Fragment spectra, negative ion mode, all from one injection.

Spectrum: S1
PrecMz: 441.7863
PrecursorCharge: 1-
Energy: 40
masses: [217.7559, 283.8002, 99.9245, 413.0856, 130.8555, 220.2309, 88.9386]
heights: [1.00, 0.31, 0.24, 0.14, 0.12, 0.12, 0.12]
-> Likely inorganic or metal-containing ion. The spectrum may be mixed. Retention time: 1.0 min.

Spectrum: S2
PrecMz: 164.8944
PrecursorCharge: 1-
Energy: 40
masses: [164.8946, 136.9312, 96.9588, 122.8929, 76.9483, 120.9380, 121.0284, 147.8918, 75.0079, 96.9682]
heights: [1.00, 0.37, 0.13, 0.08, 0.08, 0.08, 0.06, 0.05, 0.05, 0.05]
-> Likely inorganic or metal-containing ion. The spectrum may be mixed. Retention time: 1.1 min.

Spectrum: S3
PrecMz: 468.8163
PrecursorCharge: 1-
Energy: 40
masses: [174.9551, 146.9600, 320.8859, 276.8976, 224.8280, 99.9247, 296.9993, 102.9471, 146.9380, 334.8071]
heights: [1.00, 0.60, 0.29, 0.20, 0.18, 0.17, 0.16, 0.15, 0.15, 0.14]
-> Likely inorganic or metal-containing ion. Retention time: 1.1 min.

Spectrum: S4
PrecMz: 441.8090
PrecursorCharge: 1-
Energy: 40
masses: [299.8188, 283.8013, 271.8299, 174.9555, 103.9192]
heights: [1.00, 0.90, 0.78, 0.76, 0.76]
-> Likely inorganic or metal-containing ion. The spectrum may be mixed. Retention time: 1.2 min.

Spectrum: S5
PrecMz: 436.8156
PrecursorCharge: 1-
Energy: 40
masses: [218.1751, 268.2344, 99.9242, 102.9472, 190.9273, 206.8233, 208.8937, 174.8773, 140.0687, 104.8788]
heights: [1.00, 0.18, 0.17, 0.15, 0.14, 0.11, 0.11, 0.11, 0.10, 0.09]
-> Likely inorganic or metal-containing ion. Retention time: 1.2 min.

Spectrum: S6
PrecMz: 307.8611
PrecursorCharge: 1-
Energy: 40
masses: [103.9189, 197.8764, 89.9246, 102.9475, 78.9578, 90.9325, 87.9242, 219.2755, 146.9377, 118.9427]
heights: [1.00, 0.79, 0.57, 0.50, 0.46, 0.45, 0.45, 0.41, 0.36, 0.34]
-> Likely inorganic or metal-containing ion. Retention time: 1.3 min.

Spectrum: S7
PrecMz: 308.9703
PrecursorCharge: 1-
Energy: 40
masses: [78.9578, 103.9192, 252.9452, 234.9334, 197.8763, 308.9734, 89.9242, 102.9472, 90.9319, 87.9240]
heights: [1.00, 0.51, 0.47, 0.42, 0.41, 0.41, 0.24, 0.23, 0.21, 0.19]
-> Likely inorganic or metal-containing ion. The spectrum may be mixed. Retention time: 1.3 min.

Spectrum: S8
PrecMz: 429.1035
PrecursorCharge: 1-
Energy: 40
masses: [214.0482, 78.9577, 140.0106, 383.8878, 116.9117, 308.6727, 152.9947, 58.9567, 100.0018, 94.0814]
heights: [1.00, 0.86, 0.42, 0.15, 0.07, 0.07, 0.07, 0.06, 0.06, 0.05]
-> Best ion formula, uncertain: C10H27N2O12P2-. Retention time: 1.3 min.
Peaks:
  m/z 214.0482 C5H13NO6P-
  m/z 140.0106 C2H7NO4P-
  m/z 78.9577 O3P-

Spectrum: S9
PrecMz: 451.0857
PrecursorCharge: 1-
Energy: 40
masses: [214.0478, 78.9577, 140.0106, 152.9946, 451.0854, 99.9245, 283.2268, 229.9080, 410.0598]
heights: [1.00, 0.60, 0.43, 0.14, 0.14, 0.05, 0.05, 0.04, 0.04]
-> Best ion formula, uncertain: C10H26N2NaO12P2-. This ion alone may not settle the call. Retention time: 1.3 min.
Peaks:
  m/z 451.0854 C10H26N2NaO12P2- (precursor)
  m/z 78.9577 O3P-

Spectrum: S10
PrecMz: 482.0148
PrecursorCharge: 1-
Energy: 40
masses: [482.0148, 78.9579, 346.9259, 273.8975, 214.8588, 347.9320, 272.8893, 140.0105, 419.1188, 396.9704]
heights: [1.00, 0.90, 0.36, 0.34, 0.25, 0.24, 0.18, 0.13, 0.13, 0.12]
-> Likely inorganic or metal-containing ion. Retention time: 1.3 min.

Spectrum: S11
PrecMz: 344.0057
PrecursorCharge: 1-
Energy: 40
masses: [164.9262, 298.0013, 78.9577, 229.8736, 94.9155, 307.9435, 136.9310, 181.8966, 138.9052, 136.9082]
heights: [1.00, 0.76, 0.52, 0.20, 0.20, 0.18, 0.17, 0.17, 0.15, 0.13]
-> Likely inorganic or metal-containing ion. The spectrum may be mixed. Retention time: 1.3 min.

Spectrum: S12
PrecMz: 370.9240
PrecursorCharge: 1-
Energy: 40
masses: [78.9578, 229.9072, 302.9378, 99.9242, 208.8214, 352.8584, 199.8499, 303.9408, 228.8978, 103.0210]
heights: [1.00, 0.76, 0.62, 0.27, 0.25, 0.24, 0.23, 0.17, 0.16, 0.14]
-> Likely inorganic or metal-containing ion. Retention time: 1.3 min.

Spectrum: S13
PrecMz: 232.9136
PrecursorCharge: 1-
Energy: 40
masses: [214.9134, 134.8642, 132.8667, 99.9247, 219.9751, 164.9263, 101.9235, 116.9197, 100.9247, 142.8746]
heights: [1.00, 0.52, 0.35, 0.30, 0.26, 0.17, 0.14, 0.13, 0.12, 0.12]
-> Likely inorganic or metal-containing ion. The spectrum may be mixed. Retention time: 1.3 min.

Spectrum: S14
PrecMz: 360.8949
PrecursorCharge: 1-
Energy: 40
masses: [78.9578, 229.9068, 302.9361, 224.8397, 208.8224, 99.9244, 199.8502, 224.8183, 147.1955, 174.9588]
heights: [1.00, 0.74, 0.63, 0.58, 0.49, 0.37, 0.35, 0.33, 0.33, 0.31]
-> Likely inorganic or metal-containing ion. Retention time: 1.3 min.

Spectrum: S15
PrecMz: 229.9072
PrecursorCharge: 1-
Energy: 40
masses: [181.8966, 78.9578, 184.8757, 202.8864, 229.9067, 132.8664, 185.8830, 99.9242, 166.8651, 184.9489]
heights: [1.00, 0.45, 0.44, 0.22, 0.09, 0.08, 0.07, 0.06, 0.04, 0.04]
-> Likely inorganic or metal-containing ion. The spectrum may be mixed. Retention time: 1.3 min.

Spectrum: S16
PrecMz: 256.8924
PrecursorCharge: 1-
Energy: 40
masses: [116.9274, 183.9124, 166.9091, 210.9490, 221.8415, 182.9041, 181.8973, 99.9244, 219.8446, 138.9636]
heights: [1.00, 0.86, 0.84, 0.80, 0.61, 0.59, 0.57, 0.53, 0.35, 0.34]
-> Likely inorganic or metal-containing ion. The spectrum may be mixed. Retention time: 1.4 min.

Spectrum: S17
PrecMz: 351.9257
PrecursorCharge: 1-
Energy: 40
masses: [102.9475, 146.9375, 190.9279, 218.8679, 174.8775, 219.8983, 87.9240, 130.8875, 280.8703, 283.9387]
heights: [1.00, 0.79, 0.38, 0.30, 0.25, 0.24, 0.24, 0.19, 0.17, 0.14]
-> Likely inorganic or metal-containing ion. Retention time: 1.4 min.

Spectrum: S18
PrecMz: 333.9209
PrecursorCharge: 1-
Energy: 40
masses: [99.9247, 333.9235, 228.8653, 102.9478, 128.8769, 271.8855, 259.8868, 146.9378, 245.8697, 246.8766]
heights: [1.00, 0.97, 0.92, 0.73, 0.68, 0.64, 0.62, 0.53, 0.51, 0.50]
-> Likely inorganic or metal-containing ion. Retention time: 1.4 min.

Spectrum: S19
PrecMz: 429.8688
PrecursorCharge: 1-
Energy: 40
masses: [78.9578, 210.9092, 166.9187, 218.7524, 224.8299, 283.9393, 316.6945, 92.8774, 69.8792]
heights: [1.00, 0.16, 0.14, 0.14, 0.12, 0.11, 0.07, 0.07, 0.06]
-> Likely inorganic or metal-containing ion. The spectrum may be mixed. Retention time: 1.4 min.

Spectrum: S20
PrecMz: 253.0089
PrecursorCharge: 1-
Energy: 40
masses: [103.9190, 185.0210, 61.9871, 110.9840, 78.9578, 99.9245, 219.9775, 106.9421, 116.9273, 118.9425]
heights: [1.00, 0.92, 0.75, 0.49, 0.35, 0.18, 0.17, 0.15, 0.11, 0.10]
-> Ion formula C5H11NaO8P-; adduct and structure open. This ion alone may not settle the call. Some main peaks are unassigned, so the spectrum may be mixed. The spectrum may be mixed. Retention time: 1.4 min.

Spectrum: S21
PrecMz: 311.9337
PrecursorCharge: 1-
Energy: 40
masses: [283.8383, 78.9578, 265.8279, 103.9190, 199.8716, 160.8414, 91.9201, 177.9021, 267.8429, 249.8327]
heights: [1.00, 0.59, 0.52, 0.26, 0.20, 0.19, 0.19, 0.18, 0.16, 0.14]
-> Likely inorganic or metal-containing ion. The spectrum may be mixed. Retention time: 1.4 min.

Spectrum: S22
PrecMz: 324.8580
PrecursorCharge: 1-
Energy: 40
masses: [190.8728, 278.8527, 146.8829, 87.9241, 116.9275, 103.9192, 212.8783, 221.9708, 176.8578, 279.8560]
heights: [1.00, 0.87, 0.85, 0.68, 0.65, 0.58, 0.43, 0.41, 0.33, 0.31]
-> Likely inorganic or metal-containing ion. Retention time: 1.4 min.

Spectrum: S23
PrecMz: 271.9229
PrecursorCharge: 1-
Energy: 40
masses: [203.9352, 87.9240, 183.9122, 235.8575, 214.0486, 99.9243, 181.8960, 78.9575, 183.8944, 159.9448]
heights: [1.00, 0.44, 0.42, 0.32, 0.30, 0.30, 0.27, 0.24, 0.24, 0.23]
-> Likely inorganic or metal-containing ion. Retention time: 1.5 min.

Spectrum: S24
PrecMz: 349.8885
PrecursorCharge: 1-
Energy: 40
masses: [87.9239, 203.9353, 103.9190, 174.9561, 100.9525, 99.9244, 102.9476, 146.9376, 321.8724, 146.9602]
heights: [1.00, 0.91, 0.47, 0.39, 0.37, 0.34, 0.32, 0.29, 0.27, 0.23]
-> Likely inorganic or metal-containing ion. The spectrum may be mixed. Retention time: 1.5 min.

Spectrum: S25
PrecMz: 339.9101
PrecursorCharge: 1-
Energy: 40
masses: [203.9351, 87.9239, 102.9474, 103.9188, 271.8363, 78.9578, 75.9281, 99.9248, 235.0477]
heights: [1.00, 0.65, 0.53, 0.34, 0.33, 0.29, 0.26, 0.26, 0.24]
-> Likely inorganic or metal-containing ion. The spectrum may be mixed. Retention time: 1.5 min.

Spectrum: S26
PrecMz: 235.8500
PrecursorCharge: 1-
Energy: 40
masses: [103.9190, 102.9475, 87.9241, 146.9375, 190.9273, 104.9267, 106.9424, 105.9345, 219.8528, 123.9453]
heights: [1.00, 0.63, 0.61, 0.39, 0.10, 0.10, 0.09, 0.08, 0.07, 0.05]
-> Likely inorganic or metal-containing ion. The spectrum may be mixed. Retention time: 1.5 min.

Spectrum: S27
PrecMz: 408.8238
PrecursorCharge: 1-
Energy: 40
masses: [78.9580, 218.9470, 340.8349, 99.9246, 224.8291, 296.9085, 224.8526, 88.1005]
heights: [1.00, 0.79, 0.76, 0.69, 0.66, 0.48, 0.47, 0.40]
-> Likely inorganic or metal-containing ion. Retention time: 1.6 min.

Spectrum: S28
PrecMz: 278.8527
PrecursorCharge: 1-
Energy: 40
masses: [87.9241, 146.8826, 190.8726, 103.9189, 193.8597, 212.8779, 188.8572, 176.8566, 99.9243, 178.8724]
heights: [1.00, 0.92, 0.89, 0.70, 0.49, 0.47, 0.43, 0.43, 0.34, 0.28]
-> Likely inorganic or metal-containing ion. Retention time: 1.6 min.

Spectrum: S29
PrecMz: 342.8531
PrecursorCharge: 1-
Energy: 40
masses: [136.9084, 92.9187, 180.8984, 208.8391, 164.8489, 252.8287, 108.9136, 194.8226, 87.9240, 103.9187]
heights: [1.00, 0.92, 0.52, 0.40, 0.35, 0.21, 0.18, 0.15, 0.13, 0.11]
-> Likely inorganic or metal-containing ion. The spectrum may be mixed. Retention time: 1.7 min.

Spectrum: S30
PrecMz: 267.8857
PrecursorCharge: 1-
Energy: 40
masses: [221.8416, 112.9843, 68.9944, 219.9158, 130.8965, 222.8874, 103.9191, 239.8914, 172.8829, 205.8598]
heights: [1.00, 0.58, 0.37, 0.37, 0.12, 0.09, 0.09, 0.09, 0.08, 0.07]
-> Likely inorganic or metal-containing ion. The spectrum may be mixed. Retention time: 1.8 min.

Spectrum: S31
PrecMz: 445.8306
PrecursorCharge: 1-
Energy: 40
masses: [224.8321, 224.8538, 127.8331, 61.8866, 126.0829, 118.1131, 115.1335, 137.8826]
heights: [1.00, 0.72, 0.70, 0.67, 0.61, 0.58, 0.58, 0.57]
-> Likely inorganic or metal-containing ion. Retention time: 1.8 min.

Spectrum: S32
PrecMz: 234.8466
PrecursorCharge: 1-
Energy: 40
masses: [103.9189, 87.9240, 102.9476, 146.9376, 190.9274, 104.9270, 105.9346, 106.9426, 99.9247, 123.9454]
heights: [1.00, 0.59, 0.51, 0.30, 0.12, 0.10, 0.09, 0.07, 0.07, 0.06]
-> Likely inorganic or metal-containing ion. The spectrum may be mixed. Retention time: 1.9 min.

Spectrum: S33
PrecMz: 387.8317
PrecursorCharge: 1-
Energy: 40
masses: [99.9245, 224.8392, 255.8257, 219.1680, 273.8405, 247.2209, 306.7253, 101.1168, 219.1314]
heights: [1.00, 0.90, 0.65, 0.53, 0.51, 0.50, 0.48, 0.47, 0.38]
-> Likely inorganic or metal-containing ion. Retention time: 1.9 min.

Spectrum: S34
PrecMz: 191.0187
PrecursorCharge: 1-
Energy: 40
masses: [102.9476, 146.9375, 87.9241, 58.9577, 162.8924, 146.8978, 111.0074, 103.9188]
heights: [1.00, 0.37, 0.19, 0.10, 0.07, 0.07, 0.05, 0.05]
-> Ion formula C6H7O7-; adduct and structure open. Some main peaks are unassigned, so the spectrum may be mixed. The spectrum may be mixed. Retention time: 2.1 min.

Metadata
Organism: Edwardsiella tarda
Mass spectrometer: Agilent 6470A
Time: 5 h
Material: Bacterial cells
Medium: M9 minimal medium
Strain: ATCC 15947
Treatment: control (no arginine)
Sample: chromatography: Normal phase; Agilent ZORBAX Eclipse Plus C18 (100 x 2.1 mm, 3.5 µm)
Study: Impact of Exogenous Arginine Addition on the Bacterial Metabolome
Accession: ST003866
